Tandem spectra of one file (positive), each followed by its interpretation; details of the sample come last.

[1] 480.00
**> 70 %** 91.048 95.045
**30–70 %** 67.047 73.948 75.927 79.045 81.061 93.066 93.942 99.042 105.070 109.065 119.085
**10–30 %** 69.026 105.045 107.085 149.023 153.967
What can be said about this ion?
Likely inorganic or metal-containing ion. A better scan would help confirm this. RT 8.5 min.

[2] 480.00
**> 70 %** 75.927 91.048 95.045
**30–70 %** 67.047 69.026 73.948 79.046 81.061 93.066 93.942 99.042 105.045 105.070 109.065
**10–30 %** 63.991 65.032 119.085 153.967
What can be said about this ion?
Likely inorganic or metal-containing ion. A better scan would help confirm this. RT 8.5 min.

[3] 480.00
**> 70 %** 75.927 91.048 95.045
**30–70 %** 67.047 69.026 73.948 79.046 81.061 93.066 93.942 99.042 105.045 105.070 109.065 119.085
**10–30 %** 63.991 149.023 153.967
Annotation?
Likely inorganic or metal-containing ion. A better scan would help confirm this. RT 8.6 min.

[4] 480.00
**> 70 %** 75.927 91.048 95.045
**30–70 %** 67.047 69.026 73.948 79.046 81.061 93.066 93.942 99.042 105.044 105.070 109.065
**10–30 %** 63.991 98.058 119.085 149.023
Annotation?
Likely inorganic or metal-containing ion. A better scan would help confirm this. RT 8.6 min.

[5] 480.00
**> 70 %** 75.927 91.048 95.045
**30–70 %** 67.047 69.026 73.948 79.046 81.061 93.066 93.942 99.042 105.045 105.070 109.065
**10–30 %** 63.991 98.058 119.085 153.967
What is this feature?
Likely inorganic or metal-containing ion. A better scan would help confirm this. RT 8.6 min.

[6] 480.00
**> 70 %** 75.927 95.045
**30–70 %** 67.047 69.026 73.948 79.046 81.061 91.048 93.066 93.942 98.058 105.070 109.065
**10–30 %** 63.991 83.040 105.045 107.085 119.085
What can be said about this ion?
Likely inorganic or metal-containing ion. A better scan would help confirm this. RT 8.6 min.

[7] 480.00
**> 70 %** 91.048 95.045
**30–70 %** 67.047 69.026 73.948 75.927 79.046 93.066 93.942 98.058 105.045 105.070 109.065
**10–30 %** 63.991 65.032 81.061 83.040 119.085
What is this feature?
Likely inorganic or metal-containing ion. A better scan would help confirm this. RT 8.6 min.

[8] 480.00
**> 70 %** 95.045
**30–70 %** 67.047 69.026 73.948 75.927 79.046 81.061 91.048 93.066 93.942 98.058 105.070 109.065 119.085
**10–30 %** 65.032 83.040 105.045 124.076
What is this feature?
Likely inorganic or metal-containing ion. A better scan would help confirm this. RT 8.6 min.

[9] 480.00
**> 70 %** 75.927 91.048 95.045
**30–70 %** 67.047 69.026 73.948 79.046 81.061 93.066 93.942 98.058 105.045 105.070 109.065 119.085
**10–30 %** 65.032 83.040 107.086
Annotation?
Likely inorganic or metal-containing ion. A better scan would help confirm this. RT 8.6 min.

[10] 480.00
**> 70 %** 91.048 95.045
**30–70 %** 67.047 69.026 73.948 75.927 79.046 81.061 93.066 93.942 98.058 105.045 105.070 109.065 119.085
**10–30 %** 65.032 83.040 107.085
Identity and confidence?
Likely inorganic or metal-containing ion. A better scan would help confirm this. RT 8.6 min.

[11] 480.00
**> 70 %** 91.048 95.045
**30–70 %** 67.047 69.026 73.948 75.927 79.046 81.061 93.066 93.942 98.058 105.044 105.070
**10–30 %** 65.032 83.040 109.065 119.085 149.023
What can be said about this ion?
Likely inorganic or metal-containing ion. A better scan would help confirm this. RT 8.6 min.

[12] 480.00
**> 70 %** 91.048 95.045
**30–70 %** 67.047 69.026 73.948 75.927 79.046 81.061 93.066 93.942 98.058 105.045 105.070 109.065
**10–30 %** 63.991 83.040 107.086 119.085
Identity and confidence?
Likely inorganic or metal-containing ion. A better scan would help confirm this. RT 8.6 min.

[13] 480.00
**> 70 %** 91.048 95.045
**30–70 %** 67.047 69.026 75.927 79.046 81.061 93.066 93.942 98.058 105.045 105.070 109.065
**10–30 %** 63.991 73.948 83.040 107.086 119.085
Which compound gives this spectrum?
Likely inorganic or metal-containing ion. A better scan would help confirm this. RT 8.6 min.

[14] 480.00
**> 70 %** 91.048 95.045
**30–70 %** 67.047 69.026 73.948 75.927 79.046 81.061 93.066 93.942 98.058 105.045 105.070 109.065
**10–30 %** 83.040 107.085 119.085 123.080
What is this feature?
Likely inorganic or metal-containing ion. A better scan would help confirm this. RT 8.7 min.

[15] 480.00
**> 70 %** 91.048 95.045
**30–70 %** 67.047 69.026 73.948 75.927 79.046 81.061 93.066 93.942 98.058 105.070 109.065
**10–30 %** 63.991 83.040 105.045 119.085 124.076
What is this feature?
Likely inorganic or metal-containing ion. A better scan would help confirm this. RT 8.7 min.

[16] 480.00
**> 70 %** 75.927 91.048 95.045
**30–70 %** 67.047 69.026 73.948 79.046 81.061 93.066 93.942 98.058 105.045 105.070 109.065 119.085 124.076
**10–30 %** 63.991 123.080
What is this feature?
Likely inorganic or metal-containing ion. A better scan would help confirm this. RT 8.7 min.

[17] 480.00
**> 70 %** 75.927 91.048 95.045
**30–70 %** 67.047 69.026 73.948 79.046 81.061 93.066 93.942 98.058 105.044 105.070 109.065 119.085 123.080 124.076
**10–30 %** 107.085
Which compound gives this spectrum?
Likely inorganic or metal-containing ion. A better scan would help confirm this. RT 8.7 min.

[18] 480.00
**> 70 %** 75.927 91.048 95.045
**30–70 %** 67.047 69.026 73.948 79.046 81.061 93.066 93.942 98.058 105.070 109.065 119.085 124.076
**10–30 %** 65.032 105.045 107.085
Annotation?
Likely inorganic or metal-containing ion. A better scan would help confirm this. RT 8.7 min.

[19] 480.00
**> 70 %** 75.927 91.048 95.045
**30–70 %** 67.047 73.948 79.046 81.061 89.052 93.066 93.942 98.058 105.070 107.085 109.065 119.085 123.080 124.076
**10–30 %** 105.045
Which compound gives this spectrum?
Likely inorganic or metal-containing ion. A better scan would help confirm this. RT 8.7 min.

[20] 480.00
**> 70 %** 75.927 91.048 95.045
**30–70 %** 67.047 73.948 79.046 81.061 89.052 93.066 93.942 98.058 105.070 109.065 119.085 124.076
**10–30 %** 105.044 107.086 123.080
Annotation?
Likely inorganic or metal-containing ion. A better scan would help confirm this. RT 8.7 min.

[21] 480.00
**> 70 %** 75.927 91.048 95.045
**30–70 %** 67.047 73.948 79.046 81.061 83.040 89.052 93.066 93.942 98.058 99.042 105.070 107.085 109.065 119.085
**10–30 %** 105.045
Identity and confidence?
Likely inorganic or metal-containing ion. A better scan would help confirm this. RT 8.7 min.

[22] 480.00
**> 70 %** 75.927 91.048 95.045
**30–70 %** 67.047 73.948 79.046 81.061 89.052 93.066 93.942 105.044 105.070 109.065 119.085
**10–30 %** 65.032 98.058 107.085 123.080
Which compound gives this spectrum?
Likely inorganic or metal-containing ion. A better scan would help confirm this. RT 8.7 min.

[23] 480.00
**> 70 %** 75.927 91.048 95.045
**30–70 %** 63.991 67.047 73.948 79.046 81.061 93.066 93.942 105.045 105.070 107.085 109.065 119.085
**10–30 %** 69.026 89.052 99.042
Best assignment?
Likely inorganic or metal-containing ion. A better scan would help confirm this. RT 8.7 min.

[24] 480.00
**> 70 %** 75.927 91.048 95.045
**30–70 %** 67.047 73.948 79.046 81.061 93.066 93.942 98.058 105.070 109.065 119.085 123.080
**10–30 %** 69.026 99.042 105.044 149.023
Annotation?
Likely inorganic or metal-containing ion. A better scan would help confirm this. RT 8.7 min.

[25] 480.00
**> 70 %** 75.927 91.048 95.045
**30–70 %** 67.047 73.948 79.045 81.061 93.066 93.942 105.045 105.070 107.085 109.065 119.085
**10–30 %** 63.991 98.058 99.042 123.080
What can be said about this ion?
Likely inorganic or metal-containing ion. A better scan would help confirm this. RT 8.8 min.

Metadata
Source given for the study: Water
Study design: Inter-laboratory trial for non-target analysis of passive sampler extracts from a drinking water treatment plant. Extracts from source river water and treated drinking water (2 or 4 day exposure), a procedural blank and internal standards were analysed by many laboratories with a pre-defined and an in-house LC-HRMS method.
Material: drinking water passive sampler extract
Method: in-house method, reversed-phase LC-HRMS
